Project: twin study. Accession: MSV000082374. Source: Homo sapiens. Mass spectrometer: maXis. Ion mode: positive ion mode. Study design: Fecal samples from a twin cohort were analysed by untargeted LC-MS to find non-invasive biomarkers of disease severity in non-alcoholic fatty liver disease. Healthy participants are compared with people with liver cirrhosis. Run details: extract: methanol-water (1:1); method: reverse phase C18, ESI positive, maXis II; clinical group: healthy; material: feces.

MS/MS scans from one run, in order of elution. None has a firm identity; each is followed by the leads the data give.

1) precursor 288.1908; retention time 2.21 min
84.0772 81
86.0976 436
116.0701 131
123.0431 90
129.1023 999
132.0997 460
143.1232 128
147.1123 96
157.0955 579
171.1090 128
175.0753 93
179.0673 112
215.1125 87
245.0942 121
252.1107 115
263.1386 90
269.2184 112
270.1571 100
Ion formula probably C13H26N3O4+. A better scan would help confirm this.

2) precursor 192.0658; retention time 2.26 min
118.0624 25
128.0501 114
135.0424 24
146.0598 999 C9H8NO+ loss of CH2O2
147.0630 45
155.0576 30
192.0656 673 C10H10NO3+ (precursor)
[M+H]+ of C10H9NO3, probably (2-oxo-2,3-dihydro-1H-indol-3-yl)acetic acid, O=C(O)CC1C(O)=Nc2ccccc21. Class: Indoles and derivatives. A better scan would help confirm this. Confidence 0.82.
Possible structures for C10H9NO3 [M+H]+ (probability): (2-oxo-2,3-dihydro-1H-indol-3-yl)acetic acid, O=C(O)CC1C(O)=Nc2ccccc21 (0.82) | something else (0.18)

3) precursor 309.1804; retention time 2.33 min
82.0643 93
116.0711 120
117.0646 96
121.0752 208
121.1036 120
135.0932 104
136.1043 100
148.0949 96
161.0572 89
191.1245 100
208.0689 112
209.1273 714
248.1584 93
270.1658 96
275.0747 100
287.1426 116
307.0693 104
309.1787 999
Ion C16H25N2O4+, likely [M+H]+ of C16H24N2O4; structure open.

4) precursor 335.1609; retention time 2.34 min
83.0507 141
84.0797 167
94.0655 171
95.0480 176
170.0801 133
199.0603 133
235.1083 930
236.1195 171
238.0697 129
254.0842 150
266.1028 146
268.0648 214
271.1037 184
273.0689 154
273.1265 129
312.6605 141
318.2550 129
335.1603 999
Ion formula probably C17H23N2O5+. A better scan would help confirm this.

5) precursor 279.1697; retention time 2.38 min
81.0680 26
86.0980 86
103.0505 41 C3H7N2O2+ loss of C12H16O
120.0802 999 C8H10N+ loss of C7H13NO3
120.1349 27
121.0826 92
129.0970 24
131.0473 27
132.0998 37
205.0791 48
216.1049 28
221.1329 31
232.0939 39
233.1666 100
235.0484 23
245.1669 28
262.1103 39
279.1691 410 C15H23N2O3+ (precursor)
Ion C15H23N2O3+, likely [M+H]+ of C15H22N2O3; structure open. Class: Carboxylic acids and derivatives. A better scan would help confirm this. Confidence 0.93.
Possible structures for C15H22N2O3 [M+H]+ (probability): Phenylalanylisoleucine, CCC(C)C(NC(=O)C(N)Cc1ccccc1)C(=O)O (0.14) | H-Phe-Leu-OH, CC(C)CC(NC(=O)C(N)Cc1ccccc1)C(=O)O (0.05) | something else (0.81)

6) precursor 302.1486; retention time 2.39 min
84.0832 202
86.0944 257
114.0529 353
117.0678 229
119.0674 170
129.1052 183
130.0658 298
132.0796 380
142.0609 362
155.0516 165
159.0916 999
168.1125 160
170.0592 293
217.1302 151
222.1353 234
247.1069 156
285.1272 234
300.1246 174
Composition C16H20N3O3+; not identified further. A better scan would help confirm this.

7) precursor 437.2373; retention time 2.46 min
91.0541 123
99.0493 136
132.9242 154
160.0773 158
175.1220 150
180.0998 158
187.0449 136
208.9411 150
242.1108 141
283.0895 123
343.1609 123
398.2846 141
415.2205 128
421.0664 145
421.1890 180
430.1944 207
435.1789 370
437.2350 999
Ion formula probably C18H38NaO10+. This ion alone may not settle the call. Some main peaks are unassigned, so the spectrum may be mixed.

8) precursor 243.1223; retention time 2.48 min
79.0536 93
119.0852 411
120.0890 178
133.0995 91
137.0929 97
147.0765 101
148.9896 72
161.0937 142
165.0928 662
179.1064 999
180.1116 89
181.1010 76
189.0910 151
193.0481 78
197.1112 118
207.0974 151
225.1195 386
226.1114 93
Composition C12H19O5+; not identified further. A better scan would help confirm this.

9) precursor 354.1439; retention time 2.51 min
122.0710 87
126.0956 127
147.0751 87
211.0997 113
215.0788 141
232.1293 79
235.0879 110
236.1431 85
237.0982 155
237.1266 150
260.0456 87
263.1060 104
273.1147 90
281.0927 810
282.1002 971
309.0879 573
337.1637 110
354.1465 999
Tentative formulas, best first: C19H20N3O4+, score 0.52. The first would be C19H19N3O4 as [M+H]+. Under C19H20N3O4+: peaks explained: 309.0879 C17H13N2O4+, 282.1002 C19H12N3+, 281.0927 C16H13N2O3+, 263.1060 C18H15O2+, 237.1266 C17H17O+, 236.1431 C17H18N+, 147.0751 C5H11N2O3+, 122.0710 C6H8N3+. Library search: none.

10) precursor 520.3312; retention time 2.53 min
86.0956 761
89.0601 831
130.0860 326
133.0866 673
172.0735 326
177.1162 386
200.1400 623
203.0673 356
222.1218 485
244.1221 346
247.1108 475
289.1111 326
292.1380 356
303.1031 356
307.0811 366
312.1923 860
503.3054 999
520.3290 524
Ion formula probably C22H50NO12+.

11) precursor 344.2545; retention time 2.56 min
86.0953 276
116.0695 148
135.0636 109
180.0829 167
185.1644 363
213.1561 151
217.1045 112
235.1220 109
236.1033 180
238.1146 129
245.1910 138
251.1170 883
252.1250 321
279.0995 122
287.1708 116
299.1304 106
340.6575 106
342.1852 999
Ion formula probably C17H34N3O4+. A better scan would help confirm this. Some main peaks are unassigned, so the spectrum may be mixed.

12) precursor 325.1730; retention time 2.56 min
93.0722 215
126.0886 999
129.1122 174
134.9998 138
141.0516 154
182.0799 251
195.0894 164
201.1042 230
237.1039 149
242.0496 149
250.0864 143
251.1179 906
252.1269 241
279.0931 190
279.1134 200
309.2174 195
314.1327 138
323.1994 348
Ion formula probably C16H25N2O5+. A better scan would help confirm this.

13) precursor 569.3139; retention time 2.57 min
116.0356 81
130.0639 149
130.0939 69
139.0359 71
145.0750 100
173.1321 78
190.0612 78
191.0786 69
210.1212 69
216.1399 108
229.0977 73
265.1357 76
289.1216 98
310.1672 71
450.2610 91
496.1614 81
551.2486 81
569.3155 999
Ion formula probably C24H50NaO13+. This ion alone may not settle the call.

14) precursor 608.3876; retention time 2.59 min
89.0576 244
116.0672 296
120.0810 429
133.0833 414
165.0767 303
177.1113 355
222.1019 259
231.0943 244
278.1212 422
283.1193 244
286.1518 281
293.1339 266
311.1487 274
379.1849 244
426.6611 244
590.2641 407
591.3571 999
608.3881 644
Precursor loses NH3 to 591.3571. By mass alone: 120.0810 C8H10N+. No formula scored well. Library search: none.

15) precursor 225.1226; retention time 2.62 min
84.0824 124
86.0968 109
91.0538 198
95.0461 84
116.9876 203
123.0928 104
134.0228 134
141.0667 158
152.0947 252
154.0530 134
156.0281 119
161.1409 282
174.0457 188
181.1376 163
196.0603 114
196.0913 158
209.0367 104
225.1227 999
Ion formula probably C11H17N2O3+. A better scan would help confirm this.

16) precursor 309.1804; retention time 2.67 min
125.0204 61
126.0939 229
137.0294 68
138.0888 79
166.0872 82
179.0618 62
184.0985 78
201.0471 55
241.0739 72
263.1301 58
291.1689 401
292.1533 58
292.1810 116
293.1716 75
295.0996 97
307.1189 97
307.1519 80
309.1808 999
Ion C16H25N2O4+, likely [M+H]+ of C16H24N2O4; structure open.

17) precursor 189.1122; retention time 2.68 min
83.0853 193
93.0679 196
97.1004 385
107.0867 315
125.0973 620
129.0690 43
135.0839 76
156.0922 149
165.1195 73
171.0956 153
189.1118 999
Composition C9H17O4+; not identified further. A better scan would help confirm this.

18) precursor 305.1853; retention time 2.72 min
95.0871 69
108.0794 55 C7H10N+ loss of C10H15NO3
110.0951 35
120.0802 64 C8H10N+ loss of C9H15NO3
121.0864 41 C5H13O3+ loss of C12H12N2
124.0756 57 C7H10NO+ loss of C10H15NO2
138.0906 114 C8H12NO+ loss of C9H13NO2
162.0896 36
166.0868 292
167.0895 92
168.1008 94 C9H14NO2+ loss of C8H11NO
172.1172 31
180.1015 999 C10H14NO2+ loss of C7H11NO
181.1056 119
231.1234 29
245.1672 189
246.1672 47
305.1842 573 C17H25N2O3+ (precursor)
Ion C17H25N2O3+, likely [M+H]+ of C17H24N2O3; structure open. A better scan would help confirm this. Confidence 0.75.

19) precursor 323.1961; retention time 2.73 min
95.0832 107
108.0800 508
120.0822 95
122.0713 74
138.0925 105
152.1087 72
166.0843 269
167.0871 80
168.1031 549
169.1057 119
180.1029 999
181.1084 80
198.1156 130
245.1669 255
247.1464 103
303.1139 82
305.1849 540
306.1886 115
Ion formula probably C17H27N2O4+. This ion alone may not settle the call.

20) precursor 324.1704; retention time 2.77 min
138.0947 5
168.1000 10
219.0928 7
235.0842 8 C15H11N2O+ loss of C4H11NO
236.0961 13
237.1028 13 C15H13N2O+ loss of C4H9NO
251.1172 157 C16H15N2O+ loss of C3H7NO
252.1244 92 C16H16N2O+•
253.1277 11
279.1128 51 C17H15N2O2+ loss of C2H7N
280.1168 7
305.1852 13
322.1743 12
324.1704 999 C19H22N3O2+ (precursor)
Tentatively COc1ccc(-c2nc3ccc(C)cn3c2CC(=O)N(C)C)cc1 or a related isomer (C19H21N3O2, [M+H]+). Class: Azoles. Confidence 0.52.
Possible structures for C19H21N3O2 [M+H]+ (probability): COc1ccc(-c2nc3ccc(C)cn3c2CC(=O)N(C)C)cc1 (0.13) | Cc1ccc(-c2[nH]c3cc(=O)c(C)cn3c2CC(=O)N(C)C)cc1 (0.06) | Cc1ccc(-c2nc3c(O)cc(C)cn3c2CC(=O)N(C)C)cc1 (0.05) | something else (0.76)

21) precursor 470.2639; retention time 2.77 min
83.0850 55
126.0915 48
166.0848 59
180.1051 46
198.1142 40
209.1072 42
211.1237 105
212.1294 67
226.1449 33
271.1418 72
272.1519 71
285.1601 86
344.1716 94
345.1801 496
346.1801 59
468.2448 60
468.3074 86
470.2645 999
By mass alone: 126.0915 C7H12NO+, 83.0850 C6H11+. No formula scored well. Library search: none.

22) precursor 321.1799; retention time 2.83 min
108.0801 84 C7H10N+
126.0897 205
136.0757 93 C8H10NO+ loss of C9H15NO3
150.0892 131
168.1014 845 C9H14NO2+ loss of C8H11NO2
178.0848 343 C10H12NO2+ loss of C7H13NO2
194.1220 90
195.1155 113 C15H15+ loss of C2H10N2O4
196.0958 430 C10H14NO3+ loss of C7H11NO
261.1560 152
275.1753 263 C16H23N2O2+ loss of CH2O2
282.1257 81
293.1853 409 C16H25N2O3+ loss of CO
294.1912 131
303.1698 581 C17H23N2O3+ loss of H2O
304.1748 154
319.1500 84
321.1813 999 C17H25N2O4+ (precursor)
Ion C17H25N2O4+, likely [M+H]+ of C17H24N2O4; structure open. A better scan would help confirm this. Confidence 0.81.

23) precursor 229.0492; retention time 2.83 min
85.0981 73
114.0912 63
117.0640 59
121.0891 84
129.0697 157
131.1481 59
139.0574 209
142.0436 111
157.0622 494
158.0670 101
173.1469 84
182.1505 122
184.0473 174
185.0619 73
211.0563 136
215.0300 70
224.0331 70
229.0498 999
Composition C13H9O4+; not identified further. Some main peaks are unassigned, so the spectrum may be mixed.

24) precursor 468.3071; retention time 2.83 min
95.0850 186 C7H11+
110.0704 345 C5H8N3+
121.0884 152 C8H11N+•
138.1278 122 C9H16N+
142.0689 115
159.1145 210
169.1049 102
178.0785 119
180.1020 999 C10H14NO2+
185.0943 288
195.0782 142 C12H9N3+•
220.1536 112 C10H22NO4+
302.1345 152 C12H20N3O6+ loss of C12H22
303.1681 237
345.1440 149
347.1676 169
403.1168 156
468.3044 772 C24H42N3O6+ (precursor)
Ion formula probably C24H42N3O6+. A better scan would help confirm this. Confidence 0.77.

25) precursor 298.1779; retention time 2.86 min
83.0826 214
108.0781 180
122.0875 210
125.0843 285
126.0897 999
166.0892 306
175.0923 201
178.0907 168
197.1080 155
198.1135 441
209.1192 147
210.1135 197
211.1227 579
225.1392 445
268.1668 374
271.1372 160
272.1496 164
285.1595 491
Ion formula probably C19H24NO2+. A better scan would help confirm this. Some main peaks are unassigned, so the spectrum may be mixed.
